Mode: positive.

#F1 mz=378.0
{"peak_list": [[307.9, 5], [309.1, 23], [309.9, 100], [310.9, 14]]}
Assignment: Best ion formula, uncertain: C15H17Cl3N3O2+. What was isolated is the M+2 isotope of that ion. Retention 1568 s. CE 35.

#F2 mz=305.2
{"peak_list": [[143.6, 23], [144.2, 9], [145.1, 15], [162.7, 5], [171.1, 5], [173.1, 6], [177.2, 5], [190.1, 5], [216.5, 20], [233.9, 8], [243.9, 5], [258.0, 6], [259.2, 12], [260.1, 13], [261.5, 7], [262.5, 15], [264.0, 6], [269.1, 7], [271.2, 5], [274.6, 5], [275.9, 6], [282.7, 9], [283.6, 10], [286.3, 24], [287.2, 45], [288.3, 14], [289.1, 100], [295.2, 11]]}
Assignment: Best ion formula, uncertain: C12H26NaO7+. This spectrum alone may not be enough to confirm it. Retention 1500 s. CE 35.

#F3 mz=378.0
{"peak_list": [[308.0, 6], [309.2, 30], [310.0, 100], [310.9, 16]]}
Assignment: Best ion formula, uncertain: C15H17Cl3N3O2+. What was isolated is the M+2 isotope of that ion. Retention 1585 s. CE 35.

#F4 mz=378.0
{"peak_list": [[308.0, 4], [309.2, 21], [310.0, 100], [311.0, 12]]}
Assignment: Likely Prochloraz, CCCN(CCOc1c(Cl)cc(Cl)cc1Cl)C(=O)n1ccnc1 (C15H16Cl3N3O2, [M+H]+). What was isolated is the M+2 isotope of that ion. Retention 1551 s. CE 35.

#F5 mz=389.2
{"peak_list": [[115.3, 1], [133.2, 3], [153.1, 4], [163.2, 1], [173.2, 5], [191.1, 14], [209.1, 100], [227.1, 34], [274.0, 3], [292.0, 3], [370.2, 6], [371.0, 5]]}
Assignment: Best ion formula, uncertain: C19H33O8+. This spectrum alone may not be enough to confirm it. Retention 1595 s. CE 35.

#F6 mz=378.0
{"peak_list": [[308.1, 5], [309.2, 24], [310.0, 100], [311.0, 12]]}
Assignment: Likely Prochloraz, CCCN(CCOc1c(Cl)cc(Cl)cc1Cl)C(=O)n1ccnc1 (C15H16Cl3N3O2, [M+H]+). What was isolated is the M+2 isotope of that ion. Retention 1546 s. CE 35.

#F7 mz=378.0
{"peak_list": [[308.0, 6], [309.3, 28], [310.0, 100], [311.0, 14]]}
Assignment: Best ion formula, uncertain: C15H17Cl3N3O2+. What was isolated is the M+2 isotope of that ion. Retention 1574 s. CE 35.

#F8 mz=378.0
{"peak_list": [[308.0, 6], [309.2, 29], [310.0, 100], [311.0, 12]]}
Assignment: Best ion formula, uncertain: C15H17Cl3N3O2+. What was isolated is the M+2 isotope of that ion. Retention 1591 s. CE 35.

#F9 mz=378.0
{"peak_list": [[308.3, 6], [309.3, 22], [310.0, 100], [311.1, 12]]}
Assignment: Best ion formula, uncertain: C15H17Cl3N3O2+. What was isolated is the M+2 isotope of that ion. Retention 1579 s. CE 35.

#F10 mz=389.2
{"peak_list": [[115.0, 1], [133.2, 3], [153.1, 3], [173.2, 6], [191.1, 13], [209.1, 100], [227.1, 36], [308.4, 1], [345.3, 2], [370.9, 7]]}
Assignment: Best ion formula, uncertain: C19H33O8+. This spectrum alone may not be enough to confirm it. Retention 1573 s. CE 35.

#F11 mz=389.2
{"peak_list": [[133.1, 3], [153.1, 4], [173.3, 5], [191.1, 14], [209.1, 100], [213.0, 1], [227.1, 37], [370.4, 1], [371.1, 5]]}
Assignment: Best ion formula, uncertain: C19H33O8+. This spectrum alone may not be enough to confirm it. Retention 1584 s. CE 35.

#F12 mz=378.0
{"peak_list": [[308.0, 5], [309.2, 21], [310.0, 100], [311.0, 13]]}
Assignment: Best ion formula, uncertain: C15H17Cl3N3O2+. What was isolated is the M+2 isotope of that ion. Retention 1596 s. CE 35.

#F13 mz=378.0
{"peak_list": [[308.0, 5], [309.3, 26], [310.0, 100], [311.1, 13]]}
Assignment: Likely Prochloraz, CCCN(CCOc1c(Cl)cc(Cl)cc1Cl)C(=O)n1ccnc1 (C15H16Cl3N3O2, [M+H]+). What was isolated is the M+2 isotope of that ion. Retention 1563 s. CE 35.

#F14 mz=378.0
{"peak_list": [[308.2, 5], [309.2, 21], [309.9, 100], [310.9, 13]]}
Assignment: Best ion formula, uncertain: C15H17Cl3N3O2+. What was isolated is the M+2 isotope of that ion. Retention 1534 s. CE 35.

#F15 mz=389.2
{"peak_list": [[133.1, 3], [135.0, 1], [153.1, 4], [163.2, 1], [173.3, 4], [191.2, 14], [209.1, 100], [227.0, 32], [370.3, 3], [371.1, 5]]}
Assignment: Best ion formula, uncertain: C19H33O8+. This spectrum alone may not be enough to confirm it. Retention 1590 s. CE 35.

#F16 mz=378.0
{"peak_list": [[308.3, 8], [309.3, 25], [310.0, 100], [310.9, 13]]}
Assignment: Best ion formula, uncertain: C15H17Cl3N3O2+. What was isolated is the M+2 isotope of that ion. Retention 1529 s. CE 35.

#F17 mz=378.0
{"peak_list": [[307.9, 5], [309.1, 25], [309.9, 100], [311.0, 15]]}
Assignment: Best ion formula, uncertain: C15H17Cl3N3O2+. What was isolated is the M+2 isotope of that ion. Retention 1557 s. CE 35.

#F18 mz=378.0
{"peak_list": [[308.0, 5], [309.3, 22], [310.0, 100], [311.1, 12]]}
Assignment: Best ion formula, uncertain: C15H17Cl3N3O2+. What was isolated is the M+2 isotope of that ion. Retention 1540 s. CE 35.

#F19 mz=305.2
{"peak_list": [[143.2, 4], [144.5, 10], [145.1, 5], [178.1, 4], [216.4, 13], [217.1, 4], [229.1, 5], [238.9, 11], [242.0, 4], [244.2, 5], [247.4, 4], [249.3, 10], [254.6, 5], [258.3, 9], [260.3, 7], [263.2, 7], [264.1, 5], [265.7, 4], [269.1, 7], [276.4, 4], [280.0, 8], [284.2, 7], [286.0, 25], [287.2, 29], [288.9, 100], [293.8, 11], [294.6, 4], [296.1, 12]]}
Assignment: Best ion formula, uncertain: C12H26NaO7+. This spectrum alone may not be enough to confirm it. Retention 1505 s. CE 35.

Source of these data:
Species named by the depositors: Lotus japonicus
Mass spectrometer: LTQ-FT (Thermo Fisher Scientific)
Sample: ecotype: B-129; organism: Lotus japonicus; tissue: flower
Dataset: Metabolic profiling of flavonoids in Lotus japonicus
